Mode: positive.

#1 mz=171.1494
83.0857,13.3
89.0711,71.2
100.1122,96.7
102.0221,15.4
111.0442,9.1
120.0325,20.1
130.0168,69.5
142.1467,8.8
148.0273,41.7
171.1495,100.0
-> Tentative composition C9H19N2O+. This spectrum alone may not be enough to confirm it. Observed at 0.5 min.
Annotated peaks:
  83.0857 C6H11+ (loss of C3H8N2O)
  89.0711 C3H9N2O+ (loss of C6H10)
  100.1122 C6H14N+ (loss of C3H5NO)
  171.1495 C9H19N2O+ (precursor)

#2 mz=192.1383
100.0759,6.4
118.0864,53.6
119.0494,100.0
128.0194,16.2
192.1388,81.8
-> Ion formula C12H18NO+; adduct and structure open. A better scan would help confirm this. Observed at 0.6 min.
Annotated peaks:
  100.0759 C5H10NO+ (loss of C7H8)
  119.0494 C8H7O+ (loss of C4H11N)
  192.1388 C12H18NO+ (precursor)

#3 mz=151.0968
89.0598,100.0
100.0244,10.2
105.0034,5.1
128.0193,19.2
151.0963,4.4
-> Likely Triethylene glycol, OCCOCCOCCO (C6H14O4, [M+H]+). Class: Organooxygen compounds. Observed at 0.7 min.
Ranked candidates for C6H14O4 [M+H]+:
  80% Triethylene glycol, OCCOCCOCCO
  20% none of these
Annotated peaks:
  89.0598 C4H9O2+ (*CCOCCO)
  151.0963 C6H15O4+ (precursor)

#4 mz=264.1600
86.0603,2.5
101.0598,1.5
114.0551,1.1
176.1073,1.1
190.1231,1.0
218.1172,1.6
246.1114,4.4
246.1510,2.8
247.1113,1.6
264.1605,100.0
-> Tentative composition C15H22NO3+. A better scan would help confirm this. Observed at 0.8 min.
Annotated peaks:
  86.0603 C4H8NO+
  101.0598 C5H9O2+
  114.0551 C5H8NO2+
  176.1073 C11H14NO+ (loss of C4H8O2)
  190.1231 C12H16NO+ (loss of C3H6O2)
  218.1172 C13H16NO2+ (loss of C2H6O)
  264.1605 C15H22NO3+ (precursor)

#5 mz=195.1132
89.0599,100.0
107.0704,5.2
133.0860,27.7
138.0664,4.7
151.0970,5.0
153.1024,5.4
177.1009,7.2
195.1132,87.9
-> Tentative composition C10H15N2O2+. This ion alone may not settle the call. Observed at 0.8 min.
Annotated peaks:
  153.1024 C8H13N2O+ (loss of C2H2O)
  195.1132 C10H15N2O2+ (precursor)

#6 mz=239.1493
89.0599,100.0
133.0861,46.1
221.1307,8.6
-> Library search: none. Candidate ion formulas, none certain: C10H23O6+ 0.54. If right, neutral C10H22O6, [M+H]+. Assuming C10H23O6+: fragments: 133.0861 C6H13O3+, 89.0599 C4H9O2+. Observed at 0.8 min.

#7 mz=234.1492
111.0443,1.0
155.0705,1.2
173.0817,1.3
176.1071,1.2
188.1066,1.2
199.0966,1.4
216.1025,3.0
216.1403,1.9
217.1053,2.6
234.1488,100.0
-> Tentative composition C14H20NO2+. Observed at 0.8 min.

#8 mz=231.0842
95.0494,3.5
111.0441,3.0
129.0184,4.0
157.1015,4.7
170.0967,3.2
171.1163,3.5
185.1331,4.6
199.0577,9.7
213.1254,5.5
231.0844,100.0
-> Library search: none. No confident formula. Precursor loses CH4O to 199.0577. By mass alone: 170.0967 C12H12N+, 157.1015 C12H13+, 95.0494 C6H7O+. Observed at 0.8 min.

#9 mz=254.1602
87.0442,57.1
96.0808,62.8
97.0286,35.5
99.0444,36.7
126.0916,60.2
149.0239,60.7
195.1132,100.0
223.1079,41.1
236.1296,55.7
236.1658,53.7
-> Ion formula C10H24NO6+; adduct and structure open. A better scan would help confirm this. Observed at 0.8 min.
Annotated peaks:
  87.0442 C4H7O2+
  97.0286 C5H5O2+
  99.0444 C5H7O2+

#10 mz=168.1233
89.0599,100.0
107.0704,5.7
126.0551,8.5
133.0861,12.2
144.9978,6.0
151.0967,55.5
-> Likely Triethylene glycol, OCCOCCOCCO (C6H14O4, [M+NH4]+). Class: Organooxygen compounds. Observed at 0.8 min.
Ranked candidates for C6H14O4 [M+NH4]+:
  81% Triethylene glycol, OCCOCCOCCO
  19% none of these
Annotated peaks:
  89.0599 C4H9O2+ (*CCOCCO)
  107.0704 C4H11O3+ (*OCCOCCO)
  133.0861 C6H13O3+ (loss of H2O + NH3)
  151.0967 C6H15O4+ (loss of NH3)

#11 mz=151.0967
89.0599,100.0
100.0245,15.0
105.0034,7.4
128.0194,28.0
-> Likely Triethylene glycol, OCCOCCOCCO (C6H14O4, [M+H]+). Class: Organooxygen compounds. Observed at 0.9 min.
Ranked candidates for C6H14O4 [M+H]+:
  80% Triethylene glycol, OCCOCCOCCO
  20% none of these
Annotated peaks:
  89.0599 C4H9O2+ (*CCOCCO)

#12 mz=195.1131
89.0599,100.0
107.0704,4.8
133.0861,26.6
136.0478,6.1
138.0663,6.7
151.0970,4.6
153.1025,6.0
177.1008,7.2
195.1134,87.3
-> Tentative composition C10H15N2O2+. This ion alone may not settle the call. Observed at 0.9 min.
Annotated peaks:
  153.1025 C8H13N2O+ (loss of C2H2O)
  195.1134 C10H15N2O2+ (precursor)

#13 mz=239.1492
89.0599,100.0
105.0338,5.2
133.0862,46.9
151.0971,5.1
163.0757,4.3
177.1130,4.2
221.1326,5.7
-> Likely pentaethylene glycol, OCCOCCOCCOCCOCCO (C10H22O6, [M+H]+). Class: Organooxygen compounds. Observed at 0.9 min.
Ranked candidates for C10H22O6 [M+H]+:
  86% pentaethylene glycol, OCCOCCOCCOCCOCCO
  14% none of these
Annotated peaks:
  89.0599 C4H9O2+ (*CCOCCO)
  105.0338 C7H5O+
  133.0862 C6H13O3+ (*CCOCCOCCO)
  151.0971 C6H15O4+ (*OCCOCCOCCO)
  177.1130 C8H17O4+ (*CCOCCOCCOCCO)

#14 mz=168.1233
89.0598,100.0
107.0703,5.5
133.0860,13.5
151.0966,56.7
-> Likely Triethylene glycol, OCCOCCOCCO (C6H14O4, [M+NH4]+). Class: Organooxygen compounds. Observed at 1.0 min.
Ranked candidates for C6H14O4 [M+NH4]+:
  81% Triethylene glycol, OCCOCCOCCO
  19% none of these
Annotated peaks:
  89.0598 C4H9O2+ (*CCOCCO)
  107.0703 C4H11O3+ (*OCCOCCO)
  133.0860 C6H13O3+ (loss of H2O + NH3)
  151.0966 C6H15O4+ (loss of NH3)

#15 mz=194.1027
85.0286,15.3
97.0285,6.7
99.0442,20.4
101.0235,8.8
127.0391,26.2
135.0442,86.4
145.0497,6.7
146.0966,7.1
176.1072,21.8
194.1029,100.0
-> Tentative composition C7H16NO5+. Observed at 1.0 min.

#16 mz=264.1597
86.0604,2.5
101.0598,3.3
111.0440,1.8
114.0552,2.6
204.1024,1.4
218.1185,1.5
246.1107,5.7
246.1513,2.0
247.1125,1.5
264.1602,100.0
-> Ion C15H22NO3+, likely [M+H]+ of C15H21NO3; structure open. Observed at 1.0 min.
Ranked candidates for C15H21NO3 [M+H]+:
  6% Hydroxypethidine, CCOC(=O)C1(c2cccc(O)c2)CCN(C)CC1
  5% 6-oxo-6-(4-propan-2-ylanilino)hexanoic acid, CC(C)c1ccc(NC(=O)CCCCC(=O)O)cc1
  3% COc1c(CCCC(=O)O)ccc2c1CCCN2C
  86% none of these
Annotated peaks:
  86.0604 C4H8NO+
  101.0598 C5H9O2+
  111.0440 C6H7O2+
  114.0552 C5H8NO2+
  204.1024 C12H14NO2+ (loss of C3H8O)
  218.1185 C13H16NO2+ (loss of C2H6O)
  264.1602 C15H22NO3+ (precursor)

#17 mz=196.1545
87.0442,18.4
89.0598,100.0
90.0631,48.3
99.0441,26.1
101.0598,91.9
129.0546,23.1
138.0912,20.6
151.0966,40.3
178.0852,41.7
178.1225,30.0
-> Tentative composition C8H22NO4+. Observed at 1.0 min.
Annotated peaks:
  87.0442 C4H7O2+
  89.0598 C4H9O2+
  99.0441 C5H7O2+ (loss of C3H15NO2)
  101.0598 C5H9O2+ (loss of C3H13NO2)
  151.0966 C6H15O4+ (loss of C2H7N)

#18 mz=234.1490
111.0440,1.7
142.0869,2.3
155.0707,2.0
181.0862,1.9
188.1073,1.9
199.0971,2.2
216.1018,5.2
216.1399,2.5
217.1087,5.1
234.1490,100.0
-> Tentative composition C14H20NO2+. Observed at 1.0 min.

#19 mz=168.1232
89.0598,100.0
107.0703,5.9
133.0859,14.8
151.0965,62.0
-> Likely Triethylene glycol, OCCOCCOCCO (C6H14O4, [M+NH4]+). Class: Organooxygen compounds. Observed at 1.1 min.
Ranked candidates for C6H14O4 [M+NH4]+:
  81% Triethylene glycol, OCCOCCOCCO
  19% none of these
Annotated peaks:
  89.0598 C4H9O2+ (*CCOCCO)
  107.0703 C4H11O3+ (*OCCOCCO)
  133.0859 C6H13O3+ (loss of H2O + NH3)
  151.0965 C6H15O4+ (loss of NH3)

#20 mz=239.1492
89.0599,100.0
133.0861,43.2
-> Likely pentaethylene glycol, OCCOCCOCCOCCOCCO (C10H22O6, [M+H]+). Class: Organooxygen compounds. Observed at 1.1 min.
Ranked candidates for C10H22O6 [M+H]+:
  88% pentaethylene glycol, OCCOCCOCCOCCOCCO
  12% none of these
Annotated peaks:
  89.0599 C4H9O2+ (*CCOCCO)
  133.0861 C6H13O3+ (*CCOCCOCCO)

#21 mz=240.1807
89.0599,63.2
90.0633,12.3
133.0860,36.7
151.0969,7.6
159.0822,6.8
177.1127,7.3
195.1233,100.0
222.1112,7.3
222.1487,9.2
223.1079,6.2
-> Tentatively 3,6,9,12-Tetraoxatetradecan-1-ol, CCOCCOCCOCCOCCO (C10H22O5, [M+NH4]+). Class: Organooxygen compounds. Observed at 1.1 min.
Ranked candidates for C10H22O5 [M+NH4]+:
  70% 3,6,9,12-Tetraoxatetradecan-1-ol, CCOCCOCCOCCOCCO
  30% none of these
Annotated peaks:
  89.0599 C4H9O2+
  151.0969 C6H15O4+ (loss of C4H11NO)
  177.1127 C8H17O4+ (loss of C2H9NO)
  195.1233 C8H19O5+ (loss of C2H7N)

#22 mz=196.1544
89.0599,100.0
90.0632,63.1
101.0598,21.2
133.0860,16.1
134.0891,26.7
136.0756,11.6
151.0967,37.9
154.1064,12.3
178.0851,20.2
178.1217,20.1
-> Tentative composition C8H22NO4+. Observed at 1.1 min.
Ranked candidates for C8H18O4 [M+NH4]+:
  34% 2-[2-(2-Ethoxyethoxy)ethoxy]ethanol, CCOCCOCCOCCO
  66% none of these
Annotated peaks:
  89.0599 C4H9O2+
  101.0598 C5H9O2+ (loss of C3H13NO2)
  133.0860 C6H13O3+ (loss of C2H9NO)
  151.0967 C6H15O4+ (loss of C2H7N)

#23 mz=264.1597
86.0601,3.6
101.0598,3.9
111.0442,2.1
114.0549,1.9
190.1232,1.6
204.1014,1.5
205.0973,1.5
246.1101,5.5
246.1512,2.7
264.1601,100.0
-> Ion C15H22NO3+, likely [M+H]+ of C15H21NO3; structure open. Observed at 1.1 min.
Annotated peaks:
  86.0601 C4H8NO+
  101.0598 C5H9O2+
  111.0442 C6H7O2+
  114.0549 C5H8NO2+
  190.1232 C12H16NO+ (loss of C3H6O2)
  204.1014 C12H14NO2+ (loss of C3H8O)
  264.1601 C15H22NO3+ (precursor)

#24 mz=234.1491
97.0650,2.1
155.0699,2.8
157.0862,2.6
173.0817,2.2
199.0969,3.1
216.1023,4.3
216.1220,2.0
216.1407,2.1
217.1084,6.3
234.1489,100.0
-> Tentative composition C14H20NO2+. Observed at 1.1 min.

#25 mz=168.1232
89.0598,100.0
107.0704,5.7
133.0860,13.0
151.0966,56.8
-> Likely Triethylene glycol, OCCOCCOCCO (C6H14O4, [M+NH4]+). Class: Organooxygen compounds. Observed at 1.1 min.
Ranked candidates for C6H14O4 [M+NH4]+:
  81% Triethylene glycol, OCCOCCOCCO
  19% none of these
Annotated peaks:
  89.0598 C4H9O2+ (*CCOCCO)
  107.0704 C4H11O3+ (*OCCOCCO)
  133.0860 C6H13O3+ (loss of H2O + NH3)
  151.0966 C6H15O4+ (loss of NH3)

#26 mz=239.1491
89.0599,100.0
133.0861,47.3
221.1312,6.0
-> Tentatively pentaethylene glycol, OCCOCCOCCOCCOCCO (C10H22O6, [M+H]+). Class: Organooxygen compounds. Observed at 1.2 min.
Ranked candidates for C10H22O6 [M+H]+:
  54% pentaethylene glycol, OCCOCCOCCOCCOCCO
  46% none of these
Annotated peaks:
  89.0599 C4H9O2+
  133.0861 C6H13O3+

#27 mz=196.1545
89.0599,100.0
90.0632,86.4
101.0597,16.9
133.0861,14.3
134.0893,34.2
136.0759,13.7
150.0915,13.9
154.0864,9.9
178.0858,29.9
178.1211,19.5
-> Tentative composition C8H22NO4+. Observed at 1.2 min.

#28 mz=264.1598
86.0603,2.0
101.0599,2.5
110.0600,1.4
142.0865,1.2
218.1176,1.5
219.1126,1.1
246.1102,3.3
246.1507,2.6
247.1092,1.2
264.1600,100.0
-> Ion formula C15H22NO3+; adduct and structure open. Observed at 1.2 min.
Annotated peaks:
  86.0603 C4H8NO+
  101.0599 C5H9O2+
  110.0600 C6H8NO+
  142.0865 C7H12NO2+
  218.1176 C13H16NO2+ (loss of C2H6O)
  264.1600 C15H22NO3+ (precursor)

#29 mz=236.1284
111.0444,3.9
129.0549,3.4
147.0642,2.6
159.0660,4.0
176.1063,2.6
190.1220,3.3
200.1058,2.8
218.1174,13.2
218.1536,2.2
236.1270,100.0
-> Ion formula C13H18NO3+; adduct and structure open. A better scan would help confirm this. Observed at 1.2 min.
Annotated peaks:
  111.0444 C6H7O2+
  129.0549 C6H9O3+
  176.1063 C11H14NO+ (loss of C2H4O2)
  190.1220 C12H16NO+ (loss of CH2O2)
  218.1174 C13H16NO2+ (loss of H2O)
  236.1270 C13H18NO3+ (precursor)

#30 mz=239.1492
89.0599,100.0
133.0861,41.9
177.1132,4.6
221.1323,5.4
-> Likely pentaethylene glycol, OCCOCCOCCOCCOCCO (C10H22O6, [M+H]+). Class: Organooxygen compounds. Observed at 1.2 min.
Ranked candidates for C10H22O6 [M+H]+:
  81% pentaethylene glycol, OCCOCCOCCOCCOCCO
  19% none of these
Annotated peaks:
  89.0599 C4H9O2+ (*CCOCCO)
  133.0861 C6H13O3+ (*CCOCCOCCO)
  177.1132 C8H17O4+ (*CCOCCOCCOCCO)

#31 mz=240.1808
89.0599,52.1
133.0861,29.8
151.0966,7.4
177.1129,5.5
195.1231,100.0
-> Likely 3,6,9,12-Tetraoxatetradecan-1-ol, CCOCCOCCOCCOCCO (C10H22O5, [M+NH4]+). Class: Organooxygen compounds. Observed at 1.3 min.
Ranked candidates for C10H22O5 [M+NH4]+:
  72% 3,6,9,12-Tetraoxatetradecan-1-ol, CCOCCOCCOCCOCCO
  28% none of these
Annotated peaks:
  89.0599 C4H9O2+
  151.0966 C6H15O4+ (*OCCOCCOCCO)
  177.1129 C8H17O4+ (loss of C2H9NO)
  195.1231 C8H19O5+ (loss of C2H7N)

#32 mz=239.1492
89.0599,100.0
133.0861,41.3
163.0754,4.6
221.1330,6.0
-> Likely pentaethylene glycol, OCCOCCOCCOCCOCCO (C10H22O6, [M+H]+). Class: Organooxygen compounds. Observed at 1.3 min.
Ranked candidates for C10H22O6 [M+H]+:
  86% pentaethylene glycol, OCCOCCOCCOCCOCCO
  14% none of these
Annotated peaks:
  89.0599 C4H9O2+ (*CCOCCO)
  133.0861 C6H13O3+ (*CCOCCOCCO)

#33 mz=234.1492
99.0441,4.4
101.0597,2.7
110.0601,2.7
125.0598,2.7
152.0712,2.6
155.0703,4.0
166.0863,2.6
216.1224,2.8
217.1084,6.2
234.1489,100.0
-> Ion formula C14H20NO2+; adduct and structure open. A better scan would help confirm this. Observed at 1.3 min.
Annotated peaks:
  99.0441 C5H7O2+
  101.0597 C5H9O2+
  110.0601 C6H8NO+
  125.0598 C7H9O2+
  152.0712 C8H10NO2+ (loss of C6H10)
  166.0863 C9H12NO2+ (loss of C5H8)
  234.1489 C14H20NO2+ (precursor)

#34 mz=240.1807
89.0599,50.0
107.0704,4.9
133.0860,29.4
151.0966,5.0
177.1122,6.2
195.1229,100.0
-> Likely 3,6,9,12-Tetraoxatetradecan-1-ol, CCOCCOCCOCCOCCO (C10H22O5, [M+NH4]+). Class: Organooxygen compounds. Observed at 1.4 min.
Ranked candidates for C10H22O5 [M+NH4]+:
  73% 3,6,9,12-Tetraoxatetradecan-1-ol, CCOCCOCCOCCOCCO
  27% none of these
Annotated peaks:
  89.0599 C4H9O2+
  107.0704 C4H11O3+ (*OCCOCCO)
  151.0966 C6H15O4+ (*OCCOCCOCCO)
  177.1122 C8H17O4+ (loss of C2H9NO)
  195.1229 C8H19O5+ (loss of C2H7N)

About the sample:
Source given for the study: environmental samples
Acquired on: Q Exactive
Study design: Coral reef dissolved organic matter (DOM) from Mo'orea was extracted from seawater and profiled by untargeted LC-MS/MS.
Method: Q Exactive LC-MS/MS, PPL extract
Setting: coral reef, Mo'orea
Material: seawater DOM (PPL extract)
Title: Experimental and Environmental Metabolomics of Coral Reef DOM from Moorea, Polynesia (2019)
